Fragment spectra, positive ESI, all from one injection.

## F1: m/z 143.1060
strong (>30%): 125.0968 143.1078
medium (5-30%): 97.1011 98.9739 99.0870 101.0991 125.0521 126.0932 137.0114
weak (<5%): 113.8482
C8H15O2+; most likely C8H14O2 as [M+H]+. No structure assigned. A better scan would help confirm this. Elutes at 3.4 min.
Ranked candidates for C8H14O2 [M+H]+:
- CCCC1CCCC(=O)O1: 0.16
- gamma-Octanolactone, CCCCC1CCC(=O)O1: 0.12
- 3,6,6-trimethyloxan-2-one, CC1CCC(C)(C)OC1=O: 0.03
- none of these: 0.69

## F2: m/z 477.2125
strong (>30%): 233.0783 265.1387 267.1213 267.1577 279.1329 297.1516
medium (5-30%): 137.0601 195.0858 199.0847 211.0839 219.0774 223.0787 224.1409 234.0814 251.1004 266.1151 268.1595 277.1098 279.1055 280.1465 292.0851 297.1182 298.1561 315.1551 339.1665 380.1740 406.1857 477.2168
C25H33O9+; most likely C25H32O9 as [M+H]+. No structure assigned. A better scan would help confirm this. Elutes at 3.4 min.

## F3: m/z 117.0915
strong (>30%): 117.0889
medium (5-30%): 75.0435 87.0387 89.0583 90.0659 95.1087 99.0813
Ranked ion formulas (unconfirmed): C6H13O2+ (score 0.70, explains 74%). Top candidate: [M+H]+ of C6H12O2. Neutral losses: H2O to 99.0813. Small ions: 89.0583 C4H9O2+, 75.0435 C3H7O2+. Often a marker: 89.0583 (polyethylene glycol unit); isomers are possible. Elutes at 3.4 min.

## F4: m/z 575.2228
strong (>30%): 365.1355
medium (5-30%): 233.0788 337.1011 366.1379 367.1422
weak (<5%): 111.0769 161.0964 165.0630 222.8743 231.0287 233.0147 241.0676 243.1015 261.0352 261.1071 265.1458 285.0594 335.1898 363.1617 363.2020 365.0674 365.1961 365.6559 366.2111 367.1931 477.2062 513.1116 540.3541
C31H36NaO9+; most likely C31H36O9 as [M+Na]+. No structure assigned. A better scan would help confirm this. Elutes at 3.4 min.

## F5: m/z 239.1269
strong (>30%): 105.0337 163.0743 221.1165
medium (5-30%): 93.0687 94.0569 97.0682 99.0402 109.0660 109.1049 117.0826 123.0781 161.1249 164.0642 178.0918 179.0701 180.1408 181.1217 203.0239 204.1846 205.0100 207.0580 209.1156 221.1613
Ion formula probably C13H19O4+. Elutes at 3.4 min.

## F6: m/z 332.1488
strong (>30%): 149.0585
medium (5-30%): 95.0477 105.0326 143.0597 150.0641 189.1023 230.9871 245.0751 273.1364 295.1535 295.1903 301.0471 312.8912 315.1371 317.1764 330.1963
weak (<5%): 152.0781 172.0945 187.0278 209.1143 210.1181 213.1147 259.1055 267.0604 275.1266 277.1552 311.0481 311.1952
Ion formula probably C18H22NO5+. Elutes at 3.5 min.

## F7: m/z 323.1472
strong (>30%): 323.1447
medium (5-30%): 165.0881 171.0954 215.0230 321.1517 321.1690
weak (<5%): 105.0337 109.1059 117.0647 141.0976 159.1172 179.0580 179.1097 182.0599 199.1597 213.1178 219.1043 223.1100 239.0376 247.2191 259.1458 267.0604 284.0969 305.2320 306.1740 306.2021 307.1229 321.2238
Ion formula probably C15H24NaO6+. The call may need more than this one scan. Elutes at 3.5 min.

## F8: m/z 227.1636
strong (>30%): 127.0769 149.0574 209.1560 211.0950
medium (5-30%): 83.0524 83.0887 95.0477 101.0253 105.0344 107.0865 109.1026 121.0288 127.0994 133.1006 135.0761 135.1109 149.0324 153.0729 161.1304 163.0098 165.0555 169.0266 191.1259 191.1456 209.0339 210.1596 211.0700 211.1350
The ion is C13H23O3+. Elutes at 3.5 min.

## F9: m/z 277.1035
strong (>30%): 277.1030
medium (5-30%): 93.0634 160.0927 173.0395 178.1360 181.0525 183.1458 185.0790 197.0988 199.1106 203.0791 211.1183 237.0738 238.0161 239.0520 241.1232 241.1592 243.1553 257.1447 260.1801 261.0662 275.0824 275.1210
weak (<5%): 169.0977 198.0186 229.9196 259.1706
Ion formula probably C13H18NaO5+. Another ion of the same compound would help confirm this. Elutes at 3.5 min.

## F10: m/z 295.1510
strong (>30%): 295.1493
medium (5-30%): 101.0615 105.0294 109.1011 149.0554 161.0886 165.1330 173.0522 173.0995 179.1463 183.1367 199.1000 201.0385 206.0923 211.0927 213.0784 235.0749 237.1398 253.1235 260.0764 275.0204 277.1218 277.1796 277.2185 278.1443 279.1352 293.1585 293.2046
Ion formula probably C14H24NaO5+. Another ion of the same compound would help confirm this. Elutes at 3.5 min.

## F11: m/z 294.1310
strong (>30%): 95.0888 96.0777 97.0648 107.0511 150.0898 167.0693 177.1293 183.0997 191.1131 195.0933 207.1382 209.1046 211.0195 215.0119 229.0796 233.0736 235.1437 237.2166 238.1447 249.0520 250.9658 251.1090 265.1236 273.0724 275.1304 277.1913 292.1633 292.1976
Ion formula probably C13H21NNaO5+. Another ion of the same compound would help confirm this. Elutes at 3.6 min.

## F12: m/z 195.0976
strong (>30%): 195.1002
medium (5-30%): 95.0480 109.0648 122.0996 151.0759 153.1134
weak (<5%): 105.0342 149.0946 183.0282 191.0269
Ion formula probably C9H16NaO3+. Another ion of the same compound would help confirm this. Elutes at 3.6 min.

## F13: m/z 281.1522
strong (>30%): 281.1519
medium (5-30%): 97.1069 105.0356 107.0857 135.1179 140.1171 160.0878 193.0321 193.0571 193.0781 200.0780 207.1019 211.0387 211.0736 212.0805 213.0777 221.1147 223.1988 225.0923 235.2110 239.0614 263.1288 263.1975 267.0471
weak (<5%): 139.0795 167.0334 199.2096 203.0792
Ion formula probably C19H21O2+. Elutes at 3.6 min.

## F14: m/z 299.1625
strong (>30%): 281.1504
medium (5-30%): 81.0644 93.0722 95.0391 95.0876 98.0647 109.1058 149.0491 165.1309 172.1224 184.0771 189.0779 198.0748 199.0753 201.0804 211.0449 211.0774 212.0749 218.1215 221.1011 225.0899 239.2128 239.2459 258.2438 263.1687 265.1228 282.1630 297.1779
Ion formula probably C19H23O3+. A better scan would help confirm this. Elutes at 3.6 min.

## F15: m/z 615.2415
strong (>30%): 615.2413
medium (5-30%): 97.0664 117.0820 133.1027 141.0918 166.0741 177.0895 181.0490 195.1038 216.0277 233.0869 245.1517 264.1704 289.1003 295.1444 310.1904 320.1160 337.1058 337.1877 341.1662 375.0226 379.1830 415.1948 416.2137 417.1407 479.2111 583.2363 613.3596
Small ions: 97.0664 C6H9O+. Elutes at 3.6 min.

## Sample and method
Species: Homo sapiens
Instrument: maXis
Study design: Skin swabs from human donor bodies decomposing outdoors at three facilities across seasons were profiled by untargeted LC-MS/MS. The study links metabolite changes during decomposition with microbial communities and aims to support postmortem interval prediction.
Extract: 80% methanol
Method: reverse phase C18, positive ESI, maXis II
Clinical group: deceased
Material: skin swab
Treatment: decomposition of donor body outdoors
Dataset: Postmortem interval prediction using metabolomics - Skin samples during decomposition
